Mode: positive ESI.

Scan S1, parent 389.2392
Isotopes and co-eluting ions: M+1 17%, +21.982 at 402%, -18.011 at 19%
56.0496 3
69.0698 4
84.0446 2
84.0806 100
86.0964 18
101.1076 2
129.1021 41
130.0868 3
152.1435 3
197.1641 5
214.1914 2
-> Tentatively Lys-Ile-Glu, CCC(C)C(NC(=O)C(N)CCCCN)C(=O)NC(CCC(=O)O)C(=O)O or a related isomer (C17H32N4O6, [M+H]+). Confidence 0.51. RT = 766 s CE 50.
Ranked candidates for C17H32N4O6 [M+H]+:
  Lys-Ile-Glu, CCC(C)C(NC(=O)C(N)CCCCN)C(=O)NC(CCC(=O)O)C(=O)O: 30%
  Lys-Leu-Glu, CC(C)CC(NC(=O)C(N)CCCCN)C(=O)NC(CCC(=O)O)C(=O)O: 11%
  something else: 59%
Peak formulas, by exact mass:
  197.1641: C11H21N2O+
  129.1021: C6H13N2O+
  86.0964: C5H12N+
  84.0806: C5H10N+
  69.0698: C5H9+

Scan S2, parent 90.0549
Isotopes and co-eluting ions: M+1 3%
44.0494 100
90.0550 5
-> Tentatively Alanine, CC(N)C(=O)O (C3H7NO2, [M+H]+). Confidence 0.51. RT = 772 s CE 50.
Ranked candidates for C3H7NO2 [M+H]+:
  Alanine, CC(N)C(=O)O: 51%
  Sarcosine, CNCC(=O)O: 13%
  something else: 36%
Peak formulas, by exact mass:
  90.0550: C3H8NO2+ precursor
  44.0494: C2H6N+ (CH2O2 lost)

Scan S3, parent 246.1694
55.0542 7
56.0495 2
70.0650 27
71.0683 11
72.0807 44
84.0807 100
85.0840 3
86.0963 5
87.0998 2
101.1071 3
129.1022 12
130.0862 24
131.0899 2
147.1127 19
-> Best ion formula, uncertain: C12H24NO4+. Confidence 0.53. The spectrum may be mixed. RT = 771 s CE 50.
Peak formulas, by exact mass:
  130.0862: C6H12NO2+
  86.0963: C5H12N+
  84.0807: C5H10N+
  72.0807: C4H10N+
  70.0650: C4H8N+
  55.0542: C4H7+

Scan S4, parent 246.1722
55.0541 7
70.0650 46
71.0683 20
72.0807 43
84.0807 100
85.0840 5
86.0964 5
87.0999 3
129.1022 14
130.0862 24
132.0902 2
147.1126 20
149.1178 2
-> Best ion formula, uncertain: C11H22N3O3+. What was isolated is the M+2 isotope of that ion. Confidence 0.59. The spectrum may be mixed. RT = 770 s CE 50.

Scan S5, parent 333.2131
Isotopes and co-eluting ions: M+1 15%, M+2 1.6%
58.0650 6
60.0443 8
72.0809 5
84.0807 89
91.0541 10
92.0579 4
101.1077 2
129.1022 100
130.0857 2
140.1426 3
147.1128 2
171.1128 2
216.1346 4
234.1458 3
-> Tentatively Ser-Lys-Val, CC(C)C(NC(=O)C(CCCCN)NC(=O)C(N)CO)C(=O)O or a related isomer (C14H28N4O5, [M+H]+). Confidence 0.57. RT = 772 s CE 50.
Ranked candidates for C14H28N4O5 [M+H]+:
  Ser-Lys-Val, CC(C)C(NC(=O)C(CCCCN)NC(=O)C(N)CO)C(=O)O: 57%
  something else: 43%
Peak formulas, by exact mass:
  216.1346: C9H18N3O3+
  129.1022: C6H13N2O+
  91.0541: C7H7+
  84.0807: C5H10N+
  72.0809: C4H10N+
  60.0443: C2H6NO+
  58.0650: C3H8N+

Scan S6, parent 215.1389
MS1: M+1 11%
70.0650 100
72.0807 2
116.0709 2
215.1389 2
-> [M+H]+ of C10H18N2O3; probably H-Pro-Val-OH, CC(C)C(NC(=O)C1CCCN1)C(=O)O or a near isomer. Likely class: Carboxylic acids and derivatives. Confidence 0.78. RT = 769 s CE 50.
Ranked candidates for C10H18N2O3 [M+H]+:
  H-Pro-Val-OH, CC(C)C(NC(=O)C1CCCN1)C(=O)O: 78%
  something else: 22%
Peak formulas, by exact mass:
  215.1389: C10H19N2O3+ precursor
  70.0650: C4H8N+

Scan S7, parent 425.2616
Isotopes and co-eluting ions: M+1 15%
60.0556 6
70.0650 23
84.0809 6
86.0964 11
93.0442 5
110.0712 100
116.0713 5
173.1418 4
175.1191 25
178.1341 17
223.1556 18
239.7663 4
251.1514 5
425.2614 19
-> Tentatively CC(C)CC(NC(=O)C(N)Cc1cnc[nH]1)C(=O)NC(CCCN=C(N)N)C(=O)O or a related isomer (C18H32N8O4, [M+H]+). Confidence 0.52. RT = 769 s CE 50.
Ranked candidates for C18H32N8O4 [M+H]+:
  CC(C)CC(NC(=O)C(N)Cc1cnc[nH]1)C(=O)NC(CCCN=C(N)N)C(=O)O: 16%
  histidylisoleucylarginine, CCC(C)C(NC(=O)C(N)Cc1cnc[nH]1)C(=O)NC(CCCN=C(N)N)C(=O)O: 11%
  something else: 73%
Peak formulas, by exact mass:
  425.2614: C18H33N8O4+ precursor
  223.1556: C11H19N4O+
  178.1341: C10H16N3+
  175.1191: C6H15N4O2+
  116.0713: C5H10NO2+
  110.0712: C5H8N3+
  93.0442: C5H5N2+
  86.0964: C5H12N+
  84.0809: C5H10N+
  70.0650: C4H8N+

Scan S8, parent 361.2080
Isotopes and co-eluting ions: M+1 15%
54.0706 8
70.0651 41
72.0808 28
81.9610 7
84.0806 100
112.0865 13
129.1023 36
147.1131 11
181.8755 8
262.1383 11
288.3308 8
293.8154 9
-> Tentatively Lys-Val-Asp, CC(C)C(NC(=O)C(N)CCCCN)C(=O)NC(CC(=O)O)C(=O)O or a related isomer (C15H28N4O6, [M+H]+). Confidence 0.52. RT = 765 s CE 50.
Ranked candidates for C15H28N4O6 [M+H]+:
  Lys-Val-Asp, CC(C)C(NC(=O)C(N)CCCCN)C(=O)NC(CC(=O)O)C(=O)O: 44%
  something else: 56%
Peak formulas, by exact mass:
  147.1131: C6H15N2O2+
  129.1023: C6H13N2O+
  112.0865: C5H10N3+
  84.0806: C5H10N+
  72.0808: C4H10N+
  70.0651: C4H8N+

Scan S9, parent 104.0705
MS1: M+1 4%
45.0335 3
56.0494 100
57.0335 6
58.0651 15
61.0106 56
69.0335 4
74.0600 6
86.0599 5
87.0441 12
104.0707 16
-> Ion C4H10NO2+, likely [M+H]+ of C4H9NO2; structure open. Confidence 0.86. RT = 770 s CE 50.
Ranked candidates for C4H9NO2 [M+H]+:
  (3-aminooxetan-3-yl)methanol, NC1(CO)COC1: 11%
  something else: 89%
Peak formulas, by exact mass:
  104.0707: C4H10NO2+ precursor
  87.0441: C4H7O2+ (NH3 lost)
  86.0599: C4H8NO+ (H2O lost)
  74.0600: C3H8NO+ (CH2O lost)
  69.0335: C4H5O+ (H2O + NH3 lost)
  58.0651: C3H8N+ (CH2O2 lost)
  57.0335: C3H5O+ (CH5NO lost)
  56.0494: C3H6N+ (CH4O2 lost)

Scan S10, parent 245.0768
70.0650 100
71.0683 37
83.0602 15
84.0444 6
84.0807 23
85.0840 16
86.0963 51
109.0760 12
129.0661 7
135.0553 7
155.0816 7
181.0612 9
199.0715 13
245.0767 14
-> Ion C9H13N2O6+, likely [M+H]+ of C9H12N2O6; structure open. Confidence 0.79. The spectrum may be mixed. RT = 773 s CE 50.
Peak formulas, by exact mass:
  245.0767: C9H13N2O6+ precursor
  199.0715: C8H11N2O4+ (CH2O2 lost)
  181.0612: C8H9N2O3+ (CH2O2 + H2O lost)
  155.0816: C7H11N2O2+ (C2H2O4 lost)
  135.0553: C7H7N2O+
  129.0661: C5H9N2O2+
  109.0760: C6H9N2+
  84.0807: C5H10N+
  84.0444: C4H6NO+
  83.0602: C4H7N2+
  70.0650: C4H8N+

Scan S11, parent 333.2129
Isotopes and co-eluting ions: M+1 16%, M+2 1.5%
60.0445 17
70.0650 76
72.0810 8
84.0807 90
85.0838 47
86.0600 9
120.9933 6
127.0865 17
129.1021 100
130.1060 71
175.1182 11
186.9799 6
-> Best ion formula, uncertain: C14H29N4O5+. Confidence 0.55. RT = 766 s CE 50.
Peak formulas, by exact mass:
  175.1182: C6H15N4O2+
  129.1021: C6H13N2O+
  127.0865: C6H11N2O+
  86.0600: C4H8NO+
  84.0807: C5H10N+
  72.0810: C4H10N+
  70.0650: C4H8N+
  60.0445: C2H6NO+

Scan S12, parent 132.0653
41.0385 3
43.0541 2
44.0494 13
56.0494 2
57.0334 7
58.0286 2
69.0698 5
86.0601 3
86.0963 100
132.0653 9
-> The ion is C5H10NO3+. Some main peaks are unassigned, so the spectrum may be mixed. The spectrum may be mixed. RT = 768 s CE 50.

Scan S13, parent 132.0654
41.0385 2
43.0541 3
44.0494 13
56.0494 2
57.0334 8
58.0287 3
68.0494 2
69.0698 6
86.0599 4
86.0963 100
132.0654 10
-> The ion is C5H10NO3+. Some main peaks are unassigned, so the spectrum may be mixed. The spectrum may be mixed. RT = 772 s CE 50.

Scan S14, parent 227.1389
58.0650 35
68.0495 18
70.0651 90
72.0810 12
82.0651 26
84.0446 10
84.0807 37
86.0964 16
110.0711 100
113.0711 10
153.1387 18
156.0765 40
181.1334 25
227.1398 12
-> Ion C11H19N2O3+, likely [M+H]+ of C11H18N2O3; structure open. Confidence 0.74. The spectrum may be mixed. RT = 771 s CE 50.
Peak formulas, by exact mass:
  227.1398: C11H19N2O3+ precursor
  181.1334: C10H17N2O+ (CH2O2 lost)
  153.1387: C9H17N2+ (C2H2O3 lost)
  113.0711: C5H9N2O+
  86.0964: C5H12N+
  84.0807: C5H10N+
  84.0446: C4H6NO+
  82.0651: C5H8N+
  72.0810: C4H10N+
  70.0651: C4H8N+
  68.0495: C4H6N+
  58.0650: C3H8N+

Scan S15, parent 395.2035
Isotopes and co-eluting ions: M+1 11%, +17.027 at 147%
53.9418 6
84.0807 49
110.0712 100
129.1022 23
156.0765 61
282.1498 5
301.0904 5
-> Ion C17H27N6O5+, likely [M+H-H2O]+ of C17H28N6O6; structure open. Confidence 0.83. RT = 765 s CE 50.
Ranked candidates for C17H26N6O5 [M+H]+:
  NCCCCC(NC(=O)C1CCC(=O)N1)C(=O)NC(Cc1cnc[nH]1)C(=O)O (in silico): 9%
  PyroGlu-His-Lys, NCCCCC(NC(=O)C(Cc1cnc[nH]1)NC(=O)C1CCC(=O)N1)C(=O)O: 3%
  something else: 88%
Peak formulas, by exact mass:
  156.0765: C6H10N3O2+
  129.1022: C6H13N2O+
  110.0712: C5H8N3+
  84.0807: C5H10N+

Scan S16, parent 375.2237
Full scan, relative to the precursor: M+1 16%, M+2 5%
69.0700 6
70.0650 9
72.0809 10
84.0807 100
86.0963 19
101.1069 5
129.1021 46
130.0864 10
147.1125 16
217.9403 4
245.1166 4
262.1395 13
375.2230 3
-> Ion C16H31N4O6+, likely [M+H]+ of C16H30N4O6; structure open. Confidence 1.00. RT = 771 s CE 50.
Ranked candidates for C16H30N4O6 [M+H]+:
  isoleucylaspartyllysine, CCC(C)C(N)C(=O)NC(CC(=O)O)C(=O)NC(CCCCN)C(=O)O: 24%
  leucylaspartyllysine, CC(C)CC(N)C(=O)NC(CC(=O)O)C(=O)NC(CCCCN)C(=O)O: 7%
  something else: 69%
Peak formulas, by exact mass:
  375.2230: C16H31N4O6+ precursor
  262.1395: C10H20N3O5+
  147.1125: C6H15N2O2+
  130.0864: C6H12NO2+
  129.1021: C6H13N2O+
  101.1069: C5H13N2+
  86.0963: C5H12N+
  84.0807: C5H10N+
  72.0809: C4H10N+
  70.0650: C4H8N+
  69.0700: C5H9+

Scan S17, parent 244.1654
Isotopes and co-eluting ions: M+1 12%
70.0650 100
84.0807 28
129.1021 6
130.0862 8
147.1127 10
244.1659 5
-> Tentatively Lysylproline, NCCCCC(N)C(=O)N1CCCC1C(=O)O or a related isomer (C11H21N3O3, [M+H]+). Confidence 0.50. RT = 771 s CE 50.
Ranked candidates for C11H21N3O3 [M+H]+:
  Lysylproline, NCCCCC(N)C(=O)N1CCCC1C(=O)O: 17%
  prolyllysine, NCCCCC(NC(=O)C1CCCN1)C(=O)O: 14%
  something else: 69%
Peak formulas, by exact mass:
  244.1659: C11H22N3O3+ precursor
  147.1127: C6H15N2O2+ (C5H7NO lost)
  130.0862: C6H12NO2+
  129.1021: C6H13N2O+
  84.0807: C5H10N+
  70.0650: C4H8N+

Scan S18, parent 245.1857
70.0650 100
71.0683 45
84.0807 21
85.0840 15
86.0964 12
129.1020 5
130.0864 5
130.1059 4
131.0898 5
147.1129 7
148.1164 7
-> Ion C12H25N2O3+, likely [M+H]+ of C12H24N2O3; structure open. Confidence 0.73. The spectrum may be mixed. RT = 770 s CE 50.
Ranked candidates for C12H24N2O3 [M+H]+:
  6-amino-2-(hexanoylamino)hexanoic acid, CCCCCC(=O)NC(CCCCN)C(=O)O: 11%
  Ornithine-C7:0, CCCCCCC(=O)NC(CCCN)C(=O)O: 5%
  something else: 84%
Peak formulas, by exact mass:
  147.1129: C6H15N2O2+ (C6H10O lost)
  130.0864: C6H12NO2+
  129.1020: C6H13N2O+
  86.0964: C5H12N+
  84.0807: C5H10N+
  70.0650: C4H8N+

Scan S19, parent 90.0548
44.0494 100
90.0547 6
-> Ion C3H8NO2+, likely [M+H]+ of C3H7NO2; structure open. A better scan would help confirm this. Confidence 0.78. RT = 768 s CE 50.
Ranked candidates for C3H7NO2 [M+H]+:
  Sarcosine, CNCC(=O)O: 33%
  something else: 67%
Peak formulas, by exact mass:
  90.0547: C3H8NO2+ precursor
  44.0494: C2H6N+ (CH2O2 lost)

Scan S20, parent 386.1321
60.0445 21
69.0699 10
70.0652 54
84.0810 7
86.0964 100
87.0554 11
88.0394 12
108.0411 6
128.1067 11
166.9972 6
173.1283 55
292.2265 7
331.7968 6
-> Ion C12H25N3O9P+, likely [M+H]+ of C12H24N3O9P; structure open. Confidence 0.77. RT = 768 s CE 50.
Ranked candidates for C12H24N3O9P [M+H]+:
  CC(C)CC(NC(=O)C(N)CO)C(=O)NC(COP(=O)(O)O)C(=O)O (in silico): 7%
  CCC(C)C(NC(=O)C(N)CO)C(=O)NC(COP(=O)(O)O)C(=O)O (in silico): 4%
  something else: 89%
Peak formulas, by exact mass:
  173.1283: C8H17N2O2+
  128.1067: C7H14NO+
  88.0394: C3H6NO2+
  87.0554: C3H7N2O+
  86.0964: C5H12N+
  84.0810: C5H10N+
  70.0652: C4H8N+
  69.0699: C5H9+
  60.0445: C2H6NO+

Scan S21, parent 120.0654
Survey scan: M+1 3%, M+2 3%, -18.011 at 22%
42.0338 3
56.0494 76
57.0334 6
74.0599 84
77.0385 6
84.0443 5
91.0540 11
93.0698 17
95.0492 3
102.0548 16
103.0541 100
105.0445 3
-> The ion is C4H10NO3+. Likely class: Carboxylic acids and derivatives. Confidence 1.00. RT = 768 s CE 50.
Peak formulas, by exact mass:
  102.0548: C4H8NO2+ (H2O lost)
  84.0443: C4H6NO+ (2 H2O lost)
  74.0599: C3H8NO+ (CH2O2 lost)
  57.0334: C3H5O+ (CH5NO2 lost)
  56.0494: C3H6N+ (CH2O2 + H2O lost)

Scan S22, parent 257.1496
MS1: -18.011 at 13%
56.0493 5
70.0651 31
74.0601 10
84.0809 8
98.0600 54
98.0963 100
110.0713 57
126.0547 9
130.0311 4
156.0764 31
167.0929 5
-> Ion C12H21N2O4+, likely [M+H]+ of C12H20N2O4; structure open. Likely class: Carboxylic acids and derivatives. Confidence 0.72. RT = 768 s CE 50.
Ranked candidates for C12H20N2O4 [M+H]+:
  CCC(C)C(NC(=O)CN1CCCC1=O)C(=O)O: 10%
  CC(C)CC(NC(=O)C1CCCN1C=O)C(=O)O (in silico): 6%
  CCC(C)C(NC(=O)C1CCCN1C=O)C(=O)O (in silico): 5%
  CC(C)CC(NC(=O)CN1CCCC1=O)C(=O)O: 3%
  something else: 76%
Peak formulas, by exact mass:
  126.0547: C6H8NO2+
  98.0963: C6H12N+
  98.0600: C5H8NO+
  84.0809: C5H10N+
  74.0601: C3H8NO+
  70.0651: C4H8N+
  56.0493: C3H6N+

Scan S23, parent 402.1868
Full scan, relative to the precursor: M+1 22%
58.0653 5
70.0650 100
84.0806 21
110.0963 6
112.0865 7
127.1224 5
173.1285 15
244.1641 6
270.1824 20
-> Formula candidates: C17H28N3O8+, score 0.89. Top candidate: [M+H]+ of C17H27N3O8. Assuming C17H28N3O8+: peaks explained: 173.1285 C8H17N2O2+, 127.1224 C7H15N2+, 112.0865 C5H10N3+, 110.0963 C7H12N+, 84.0806 C5H10N+, 70.0650 C4H8N+, 58.0653 C3H8N+. RT = 768 s CE 50.

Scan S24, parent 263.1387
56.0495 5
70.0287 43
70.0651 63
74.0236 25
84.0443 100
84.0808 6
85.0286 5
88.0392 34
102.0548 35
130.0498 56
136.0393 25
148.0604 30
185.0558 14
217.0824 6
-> Best ion formula, uncertain: C14H19N2O3+. A better scan would help confirm this. Confidence 0.72. The spectrum may be mixed. RT = 771 s CE 50.
Peak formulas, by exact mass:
  136.0393: C7H6NO2+
  130.0498: C5H8NO3+
  102.0548: C4H8NO2+
  88.0392: C3H6NO2+
  85.0286: C4H5O2+
  84.0808: C5H10N+
  84.0443: C4H6NO+
  74.0236: C2H4NO2+
  70.0651: C4H8N+
  70.0287: C3H4NO+
  56.0495: C3H6N+

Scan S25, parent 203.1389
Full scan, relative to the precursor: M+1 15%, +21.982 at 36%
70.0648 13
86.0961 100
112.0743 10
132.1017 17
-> Ion C9H19N2O3+, likely [M+H]+ of C9H18N2O3; structure open. Confidence 0.87. RT = 769 s CE 50.
Ranked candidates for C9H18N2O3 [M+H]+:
  Ala-Ile, CCC(C)C(NC(=O)C(C)N)C(=O)O: 30%
  Ala-Leu, CC(C)CC(NC(=O)C(C)N)C(=O)O: 5%
  something else: 65%
Peak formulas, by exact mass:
  132.1017: C6H14NO2+ (C3H5NO lost)
  86.0961: C5H12N+
  70.0648: C4H8N+

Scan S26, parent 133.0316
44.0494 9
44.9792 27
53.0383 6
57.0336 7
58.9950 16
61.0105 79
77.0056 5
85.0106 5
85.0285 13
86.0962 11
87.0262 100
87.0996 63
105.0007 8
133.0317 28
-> Neutral losses: CH2O2 to 87.0262. Small ions: 85.0285 C4H5O2+, 57.0336 C3H5O+, 53.0383 C4H5+. The spectrum may be mixed. RT = 767 s CE 50.

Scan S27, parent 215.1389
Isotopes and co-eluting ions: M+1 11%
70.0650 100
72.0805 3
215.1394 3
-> [M+H]+ of C10H18N2O3; probably H-Pro-Val-OH, CC(C)C(NC(=O)C1CCCN1)C(=O)O or a near isomer. Likely class: Carboxylic acids and derivatives. Confidence 0.78. RT = 764 s CE 50.
Ranked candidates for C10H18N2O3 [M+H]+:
  H-Pro-Val-OH, CC(C)C(NC(=O)C1CCCN1)C(=O)O: 78%
  something else: 22%
Peak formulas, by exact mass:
  215.1394: C10H19N2O3+ precursor
  70.0650: C4H8N+

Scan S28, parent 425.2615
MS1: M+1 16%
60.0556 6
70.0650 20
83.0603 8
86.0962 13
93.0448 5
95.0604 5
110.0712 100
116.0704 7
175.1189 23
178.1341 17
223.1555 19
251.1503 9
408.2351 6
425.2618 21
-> Tentatively CC(C)CC(NC(=O)C(N)Cc1cnc[nH]1)C(=O)NC(CCCN=C(N)N)C(=O)O or a related isomer (C18H32N8O4, [M+H]+). Likely class: Polypeptides. Confidence 0.53. RT = 764 s CE 50.
Ranked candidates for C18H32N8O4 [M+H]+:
  CC(C)CC(NC(=O)C(N)Cc1cnc[nH]1)C(=O)NC(CCCN=C(N)N)C(=O)O: 17%
  histidylisoleucylarginine, CCC(C)C(NC(=O)C(N)Cc1cnc[nH]1)C(=O)NC(CCCN=C(N)N)C(=O)O: 11%
  something else: 72%
Peak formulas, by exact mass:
  425.2618: C18H33N8O4+ precursor
  408.2351: C18H30N7O4+ (NH3 lost)
  251.1503: C12H19N4O2+
  223.1555: C11H19N4O+
  178.1341: C10H16N3+
  175.1189: C6H15N4O2+
  116.0704: C5H10NO2+
  110.0712: C5H8N3+
  95.0604: C5H7N2+
  93.0448: C5H5N2+
  86.0962: C5H12N+
  83.0603: C4H7N2+
  70.0650: C4H8N+

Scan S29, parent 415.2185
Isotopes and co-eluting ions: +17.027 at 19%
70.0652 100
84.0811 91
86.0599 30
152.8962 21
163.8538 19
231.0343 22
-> Formula candidates: C18H31N4O7+, score 0.12. Small ions: 86.0599 C4H8NO+, 84.0811 C5H10N+, 70.0652 C4H8N+. RT = 772 s CE 50.

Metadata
Mass spectrometer: Thermo Orbitrap Exploris 240
Run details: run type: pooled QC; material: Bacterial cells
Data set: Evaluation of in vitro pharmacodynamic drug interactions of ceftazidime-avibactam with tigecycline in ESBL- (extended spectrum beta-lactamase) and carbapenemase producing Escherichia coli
